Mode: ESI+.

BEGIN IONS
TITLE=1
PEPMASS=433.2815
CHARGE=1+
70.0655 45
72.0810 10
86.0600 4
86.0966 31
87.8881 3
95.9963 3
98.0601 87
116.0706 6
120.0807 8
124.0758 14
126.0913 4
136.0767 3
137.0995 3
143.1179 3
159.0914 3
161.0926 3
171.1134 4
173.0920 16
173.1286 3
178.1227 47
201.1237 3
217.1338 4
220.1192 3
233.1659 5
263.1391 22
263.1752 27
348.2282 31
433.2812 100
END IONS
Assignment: [M+H]+ of C23H36N4O4; best candidate, uncertain: O=C1CCCN1CCC(CC(CCN1CCCC1=O)N1CCCC1=O)N1CCCC1=O. Estimated probability 0.65. Eluted at 2.8 min.
Annotated peaks: m/z 70.0655 C4H8N+; m/z 72.0810 C4H10N+; m/z 86.0600 C4H8NO+; m/z 86.0966 C5H12N+; m/z 98.0601 C5H8NO+; m/z 116.0706 C5H10NO2+; m/z 120.0807 C8H10N+; m/z 124.0758 C7H10NO+; m/z 126.0913 C7H12NO+; m/z 171.1134 C8H15N2O2+; m/z 173.0920 C7H13N2O3+; m/z 178.1227 C11H16NO+; m/z 217.1338 C13H17N2O+; m/z 263.1391 C14H19N2O3+; m/z 263.1752 C15H23N2O2+; m/z 348.2282 C19H30N3O3+ (C4H7NO lost); m/z 433.2812 C23H37N4O4+ (precursor)
Candidates for C23H36N4O4 [M+H]+, with the chance of each: O=C1CCCN1CCC(CC(CCN1CCCC1=O)N1CCCC1=O)N1CCCC1=O, p=65%; none of these, p=35%

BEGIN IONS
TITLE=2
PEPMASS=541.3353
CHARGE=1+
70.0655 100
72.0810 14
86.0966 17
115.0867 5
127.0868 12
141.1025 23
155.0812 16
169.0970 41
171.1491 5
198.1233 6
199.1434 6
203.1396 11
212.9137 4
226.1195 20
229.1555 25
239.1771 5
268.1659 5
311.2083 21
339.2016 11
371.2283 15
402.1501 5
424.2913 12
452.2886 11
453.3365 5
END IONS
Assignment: Ion formula probably C25H45N6O7+. Estimated probability 0.55. Eluted at 2.8 min.
Annotated peaks: m/z 70.0655 C4H8N+; m/z 72.0810 C4H10N+; m/z 86.0966 C5H12N+; m/z 115.0867 C5H11N2O+; m/z 127.0868 C6H11N2O+; m/z 141.1025 C7H13N2O+; m/z 155.0812 C7H11N2O2+; m/z 169.0970 C8H13N2O2+; m/z 171.1491 C9H19N2O+; m/z 198.1233 C9H16N3O2+; m/z 199.1434 C10H19N2O2+; m/z 203.1396 C9H19N2O3+; m/z 226.1195 C10H16N3O3+; m/z 229.1555 C11H21N2O3+; m/z 268.1659 C13H22N3O3+; m/z 311.2083 C15H27N4O3+; m/z 339.2016 C16H27N4O4+; m/z 371.2283 C17H31N4O5+; m/z 424.2913 C21H38N5O4+

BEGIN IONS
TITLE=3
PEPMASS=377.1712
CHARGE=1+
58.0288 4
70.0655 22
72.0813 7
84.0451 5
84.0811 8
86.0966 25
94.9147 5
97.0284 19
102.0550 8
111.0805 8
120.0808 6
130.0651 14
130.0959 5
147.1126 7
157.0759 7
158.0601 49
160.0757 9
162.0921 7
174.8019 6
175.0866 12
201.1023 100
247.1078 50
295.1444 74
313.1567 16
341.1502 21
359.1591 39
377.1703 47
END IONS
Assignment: Ion formula probably C19H25N2O6+. Another ion of the same compound would help confirm this. Estimated probability 0.84. Eluted at 2.9 min.
Annotated peaks: m/z 58.0288 C2H4NO+; m/z 70.0655 C4H8N+; m/z 72.0813 C4H10N+; m/z 84.0451 C4H6NO+; m/z 84.0811 C5H10N+; m/z 86.0966 C5H12N+; m/z 97.0284 C5H5O2+; m/z 102.0550 C4H8NO2+; m/z 111.0805 C7H11O+; m/z 120.0808 C8H10N+; m/z 130.0651 C9H8N+; m/z 147.1126 C6H15N2O2+; m/z 157.0759 C10H9N2+; m/z 158.0601 C10H8NO+; m/z 160.0757 C10H10NO+; m/z 162.0921 C10H12NO+; m/z 175.0866 C10H11N2O+; m/z 201.1023 C12H13N2O+; m/z 247.1078 C13H15N2O3+; m/z 295.1444 C18H19N2O2+ (CH6O4 lost); m/z 341.1502 C19H21N2O4+ (2 H2O lost); m/z 359.1591 C19H23N2O5+ (H2O lost); m/z 377.1703 C19H25N2O6+ (precursor)

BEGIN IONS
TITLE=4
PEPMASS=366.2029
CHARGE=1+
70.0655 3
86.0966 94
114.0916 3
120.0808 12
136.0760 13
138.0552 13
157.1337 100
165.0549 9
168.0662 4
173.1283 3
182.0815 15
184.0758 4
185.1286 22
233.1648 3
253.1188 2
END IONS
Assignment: Tentatively Ala-Ile-Tyr, CCC(C)C(NC(=O)C(C)N)C(=O)NC(Cc1ccc(O)cc1)C(=O)O or a related isomer (C18H27N3O5, [M+H]+). Estimated probability 0.52. Eluted at 3.0 min.
Annotated peaks: m/z 86.0966 C5H12N+; m/z 120.0808 C8H10N+; m/z 136.0760 C8H10NO+; m/z 138.0552 C7H8NO2+; m/z 157.1337 C8H17N2O+; m/z 165.0549 C9H9O3+; m/z 182.0815 C9H12NO3+; m/z 184.0758 C12H10NO+; m/z 185.1286 C9H17N2O2+
Candidates for C18H27N3O5 [M+H]+, with the chance of each: Ile-Ala-Tyr, CCC(C)C(N)C(=O)NC(C)C(=O)NC(Cc1ccc(O)cc1)C(=O)O, p=17%; Ala-Ile-Tyr, CCC(C)C(NC(=O)C(C)N)C(=O)NC(Cc1ccc(O)cc1)C(=O)O, p=10%; Leu-Ala-Tyr, CC(C)CC(N)C(=O)NC(C)C(=O)NC(Cc1ccc(O)cc1)C(=O)O, p=6%; none of these, p=67%

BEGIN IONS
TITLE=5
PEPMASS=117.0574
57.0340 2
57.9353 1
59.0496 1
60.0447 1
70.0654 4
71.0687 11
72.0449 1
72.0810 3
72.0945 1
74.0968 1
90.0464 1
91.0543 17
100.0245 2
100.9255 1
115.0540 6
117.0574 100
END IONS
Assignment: Not annotated. Eluted at 3.0 min.

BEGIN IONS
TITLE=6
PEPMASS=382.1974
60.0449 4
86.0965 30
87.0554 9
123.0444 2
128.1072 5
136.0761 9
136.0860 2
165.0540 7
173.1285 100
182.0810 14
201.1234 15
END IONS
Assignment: Tentatively Ser-Leu-Tyr, CC(C)CC(NC(=O)C(N)CO)C(=O)NC(Cc1ccc(O)cc1)C(=O)O or a related isomer (C18H27N3O6, [M+H]+). Class: Polypeptides. Estimated probability 0.52. Eluted at 3.0 min.
Annotated peaks: m/z 60.0449 C2H6NO+; m/z 86.0965 C5H12N+; m/z 87.0554 C3H7N2O+; m/z 128.1072 C7H14NO+; m/z 136.0761 C8H10NO+; m/z 165.0540 C9H9O3+; m/z 173.1285 C8H17N2O2+; m/z 182.0810 C9H12NO3+; m/z 201.1234 C9H17N2O3+
Candidates for C18H27N3O6 [M+H]+, with the chance of each: Ser-Ile-Tyr, CCC(C)C(NC(=O)C(N)CO)C(=O)NC(Cc1ccc(O)cc1)C(=O)O, p=7%; Ser-Leu-Tyr, CC(C)CC(NC(=O)C(N)CO)C(=O)NC(Cc1ccc(O)cc1)C(=O)O, p=6%; none of these, p=87%

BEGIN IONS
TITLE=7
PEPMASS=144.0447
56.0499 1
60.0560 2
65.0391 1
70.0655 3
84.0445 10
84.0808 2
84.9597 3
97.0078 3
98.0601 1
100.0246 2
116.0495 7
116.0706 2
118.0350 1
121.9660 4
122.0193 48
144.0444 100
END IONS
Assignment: Ion formula probably C9H6NO+. This scan alone may not settle the call. Eluted at 3.1 min.

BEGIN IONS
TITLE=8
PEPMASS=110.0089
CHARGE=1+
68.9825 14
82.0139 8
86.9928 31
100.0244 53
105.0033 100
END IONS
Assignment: Probably not a sample metabolite as such: magnesium adduct ion, MgC3H4NO2+. Estimated probability 0.97. Eluted at 3.1 min.

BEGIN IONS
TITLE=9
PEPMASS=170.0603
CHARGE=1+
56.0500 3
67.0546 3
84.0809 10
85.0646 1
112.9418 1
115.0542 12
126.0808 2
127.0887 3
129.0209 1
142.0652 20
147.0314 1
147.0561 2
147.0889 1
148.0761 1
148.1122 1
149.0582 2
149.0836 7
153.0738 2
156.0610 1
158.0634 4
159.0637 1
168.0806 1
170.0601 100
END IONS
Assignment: The ion is C11H8NO+. Eluted at 3.1 min.

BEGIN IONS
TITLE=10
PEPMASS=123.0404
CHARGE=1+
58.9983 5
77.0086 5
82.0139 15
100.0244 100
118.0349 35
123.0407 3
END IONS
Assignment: Probably not a sample metabolite as such: magnesium adduct ion, MgC4H7N2O+. Estimated probability 0.89. Eluted at 3.1 min.

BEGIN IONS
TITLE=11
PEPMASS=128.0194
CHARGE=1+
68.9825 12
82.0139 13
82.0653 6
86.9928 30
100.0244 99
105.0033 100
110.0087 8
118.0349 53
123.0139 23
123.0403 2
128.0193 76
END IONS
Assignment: Probably not a sample metabolite as such: magnesium adduct ion, MgC3H6NO3+. Estimated probability 0.73. Eluted at 3.1 min.

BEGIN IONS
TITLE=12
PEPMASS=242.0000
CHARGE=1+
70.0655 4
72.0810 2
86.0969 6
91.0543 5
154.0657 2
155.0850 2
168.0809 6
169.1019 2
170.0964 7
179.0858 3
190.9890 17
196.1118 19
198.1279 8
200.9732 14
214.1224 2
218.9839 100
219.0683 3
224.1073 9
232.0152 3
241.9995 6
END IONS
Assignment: Likely inorganic or metal-containing ion. Estimated probability 0.80. Eluted at 3.1 min.

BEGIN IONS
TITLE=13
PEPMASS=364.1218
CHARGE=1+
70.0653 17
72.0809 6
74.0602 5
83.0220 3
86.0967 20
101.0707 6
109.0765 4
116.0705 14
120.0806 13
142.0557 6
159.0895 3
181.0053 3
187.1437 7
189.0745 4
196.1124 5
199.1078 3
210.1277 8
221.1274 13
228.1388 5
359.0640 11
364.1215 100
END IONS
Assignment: Small ions: 120.0806 C8H10N+, 116.0705 C5H10NO2+, 109.0765 C6H9N2+, 101.0707 C4H9N2O+, 86.0967 C5H12N+, 74.0602 C3H8NO+, 72.0809 C4H10N+, 70.0653 C4H8N+. Eluted at 3.1 min.

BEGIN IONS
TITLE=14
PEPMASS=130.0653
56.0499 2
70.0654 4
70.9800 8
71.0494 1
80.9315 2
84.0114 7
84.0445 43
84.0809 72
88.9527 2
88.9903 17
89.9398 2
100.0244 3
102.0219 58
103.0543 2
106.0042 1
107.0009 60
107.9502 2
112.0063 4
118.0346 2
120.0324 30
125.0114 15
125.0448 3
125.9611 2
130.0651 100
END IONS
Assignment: Ion formula probably C9H8N+. This scan alone may not settle the call. Much of the strong signal is not assigned to this ion. Eluted at 3.1 min.

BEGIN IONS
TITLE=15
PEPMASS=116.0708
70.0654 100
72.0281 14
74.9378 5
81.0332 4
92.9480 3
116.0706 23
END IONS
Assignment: C5H10NO2+; most likely C5H9NO2 as [M+H]+. No structure assigned. Estimated probability 0.86. Eluted at 3.1 min.
Annotated peaks: m/z 70.0654 C4H8N+ (CH2O2 lost); m/z 81.0332 C5H5O+ (H2O + NH3 lost); m/z 116.0706 C5H10NO2+ (precursor)
Candidates for C5H9NO2 [M+H]+, with the chance of each: Proline, O=C(O)C1CCCN1, p=45%; none of these, p=55%

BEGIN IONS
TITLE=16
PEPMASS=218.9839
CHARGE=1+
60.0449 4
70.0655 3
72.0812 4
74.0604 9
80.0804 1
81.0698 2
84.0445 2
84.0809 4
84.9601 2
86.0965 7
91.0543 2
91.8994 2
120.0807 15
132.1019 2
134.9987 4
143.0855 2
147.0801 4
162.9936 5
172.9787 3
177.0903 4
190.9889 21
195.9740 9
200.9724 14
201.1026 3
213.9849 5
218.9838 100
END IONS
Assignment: Ion formula probably C7H4N2NaO3S+. This spectrum alone may not be enough to confirm it. Eluted at 3.1 min.

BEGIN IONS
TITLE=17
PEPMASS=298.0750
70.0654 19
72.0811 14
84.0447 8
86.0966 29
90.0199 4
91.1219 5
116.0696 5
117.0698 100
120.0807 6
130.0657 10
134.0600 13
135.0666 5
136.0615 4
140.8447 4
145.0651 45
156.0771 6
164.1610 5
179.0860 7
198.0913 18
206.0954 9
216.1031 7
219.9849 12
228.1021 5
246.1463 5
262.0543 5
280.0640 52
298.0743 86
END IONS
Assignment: C13H16NO5S+; most likely C13H15NO5S as [M+H]+. No structure assigned. This scan alone may not settle the call. Estimated probability 0.73. Eluted at 3.1 min.
Annotated peaks: m/z 70.0654 C4H8N+; m/z 72.0811 C4H10N+; m/z 84.0447 C4H6NO+; m/z 86.0966 C5H12N+; m/z 117.0698 C9H9+; m/z 120.0807 C8H10N+; m/z 130.0657 C9H8N+; m/z 134.0600 C8H8NO+; m/z 145.0651 C10H9O+; m/z 198.0913 C13H12NO+ (H4O4S lost); m/z 280.0640 C13H14NO4S+ (H2O lost); m/z 298.0743 C13H16NO5S+ (precursor)

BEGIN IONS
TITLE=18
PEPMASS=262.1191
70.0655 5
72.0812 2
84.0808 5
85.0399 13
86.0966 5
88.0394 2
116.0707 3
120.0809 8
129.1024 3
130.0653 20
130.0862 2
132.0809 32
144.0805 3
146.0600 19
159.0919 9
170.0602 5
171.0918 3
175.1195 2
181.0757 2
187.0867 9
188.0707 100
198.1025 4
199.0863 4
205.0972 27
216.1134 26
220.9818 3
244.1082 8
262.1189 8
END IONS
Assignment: Tentatively Glycyl-tryptophan, NCC(=O)NC(Cc1c[nH]c2ccccc12)C(=O)O or a related isomer (C13H15N3O3, [M+H]+). Class: Carboxylic acids and derivatives. Estimated probability 0.68. Eluted at 3.1 min.
Annotated peaks: m/z 70.0655 C4H8N+; m/z 84.0808 C5H10N+; m/z 85.0399 C3H5N2O+; m/z 86.0966 C5H12N+; m/z 120.0809 C8H10N+; m/z 130.0653 C9H8N+; m/z 132.0809 C9H10N+; m/z 146.0600 C9H8NO+; m/z 159.0919 C10H11N2+; m/z 170.0602 C11H8NO+ (C2H8N2O2 lost); m/z 187.0867 C11H11N2O+ (C2H5NO2 lost); m/z 188.0707 C11H10NO2+ (C2H6N2O lost); m/z 198.1025 C12H12N3+ (CH2O2 + H2O lost); m/z 199.0863 C12H11N2O+ (CH5NO2 lost); m/z 205.0972 C11H13N2O2+ (C2H3NO lost); m/z 216.1134 C12H14N3O+ (CH2O2 lost); m/z 244.1082 C13H14N3O2+ (H2O lost); m/z 262.1189 C13H16N3O3+ (precursor)
Candidates for C13H15N3O3 [M+H]+, with the chance of each: Glycyl-tryptophan, NCC(=O)NC(Cc1c[nH]c2ccccc12)C(=O)O, p=68%; none of these, p=32%

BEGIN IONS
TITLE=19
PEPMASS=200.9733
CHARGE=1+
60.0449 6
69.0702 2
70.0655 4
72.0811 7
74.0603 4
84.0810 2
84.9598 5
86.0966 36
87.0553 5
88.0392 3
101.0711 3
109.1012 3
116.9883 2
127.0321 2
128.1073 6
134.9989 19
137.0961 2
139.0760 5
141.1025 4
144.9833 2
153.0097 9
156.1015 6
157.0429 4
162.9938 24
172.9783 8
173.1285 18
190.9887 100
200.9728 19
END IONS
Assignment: Not annotated. Eluted at 3.2 min.

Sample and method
Source given for the study: environmental samples
Acquired on: Q Exactive
Method: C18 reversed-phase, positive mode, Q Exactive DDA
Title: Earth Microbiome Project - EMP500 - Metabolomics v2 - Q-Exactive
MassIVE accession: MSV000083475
